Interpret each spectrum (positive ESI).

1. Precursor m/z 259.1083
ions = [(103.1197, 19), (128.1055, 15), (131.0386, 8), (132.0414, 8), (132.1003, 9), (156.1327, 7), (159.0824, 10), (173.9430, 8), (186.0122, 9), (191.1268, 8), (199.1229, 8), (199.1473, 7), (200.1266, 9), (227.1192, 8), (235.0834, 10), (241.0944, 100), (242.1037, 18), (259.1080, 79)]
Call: The ion is C14H15N2O3+. This scan alone may not settle the call. Retention time: 149 s.

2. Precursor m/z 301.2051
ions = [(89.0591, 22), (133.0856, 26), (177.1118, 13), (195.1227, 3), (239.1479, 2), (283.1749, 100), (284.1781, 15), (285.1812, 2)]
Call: Fragments with one fitting formula: 89.0591 C4H9O2+. Retention time: 151 s.

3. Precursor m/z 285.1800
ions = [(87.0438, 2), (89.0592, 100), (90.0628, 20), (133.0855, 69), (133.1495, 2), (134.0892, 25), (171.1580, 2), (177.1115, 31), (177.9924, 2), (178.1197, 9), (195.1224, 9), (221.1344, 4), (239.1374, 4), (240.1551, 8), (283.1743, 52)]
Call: Fragments with one fitting formula: 133.0855 C6H13O3+, 89.0592 C4H9O2+. Retention time: 150 s.

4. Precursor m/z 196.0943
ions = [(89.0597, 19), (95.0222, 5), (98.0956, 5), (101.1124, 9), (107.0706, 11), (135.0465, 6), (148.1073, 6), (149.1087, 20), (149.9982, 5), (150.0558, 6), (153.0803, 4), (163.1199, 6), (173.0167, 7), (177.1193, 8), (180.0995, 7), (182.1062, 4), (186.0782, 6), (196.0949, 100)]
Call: The ion is C8H15NNaO3+. This ion alone may not settle the call. Retention time: 148 s.

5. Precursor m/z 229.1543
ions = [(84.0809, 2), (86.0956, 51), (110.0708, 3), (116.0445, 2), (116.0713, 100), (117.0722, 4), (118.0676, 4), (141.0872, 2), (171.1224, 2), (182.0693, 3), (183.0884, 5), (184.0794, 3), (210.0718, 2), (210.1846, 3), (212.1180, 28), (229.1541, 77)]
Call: The ion is C11H21N2O3+. This scan alone may not settle the call. Retention time: 145 s.

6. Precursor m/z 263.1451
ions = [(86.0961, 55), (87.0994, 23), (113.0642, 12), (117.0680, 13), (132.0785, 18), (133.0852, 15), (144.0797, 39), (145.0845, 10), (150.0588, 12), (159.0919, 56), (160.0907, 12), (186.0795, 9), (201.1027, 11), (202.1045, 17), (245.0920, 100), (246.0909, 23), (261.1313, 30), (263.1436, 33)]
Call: Unassigned. Retention time: 145 s.

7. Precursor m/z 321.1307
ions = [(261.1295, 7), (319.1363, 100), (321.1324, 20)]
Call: Tentative composition C15H22NaO6+. This ion alone may not settle the call. Some main peaks are unassigned, so the spectrum may be mixed. Retention time: 150 s.

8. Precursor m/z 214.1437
ions = [(83.0518, 5), (88.0866, 3), (90.9503, 3), (93.9760, 4), (114.0539, 100, "C5H8NO2+"), (140.0683, 5), (151.1315, 3), (152.0718, 3), (153.1020, 3), (154.0829, 4), (155.9754, 3), (160.0496, 3), (169.1343, 4), (188.9688, 4), (197.1260, 5), (202.8635, 3), (210.9546, 3), (214.1431, 50, "precursor")]
Call: Tentative composition C11H20NO3+. Retention time: 149 s.

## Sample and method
Source: Homo sapiens
Mass spectrometer: maXis
Study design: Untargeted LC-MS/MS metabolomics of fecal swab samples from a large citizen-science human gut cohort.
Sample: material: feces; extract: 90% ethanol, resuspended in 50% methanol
Project: AmericanGut3K dataset
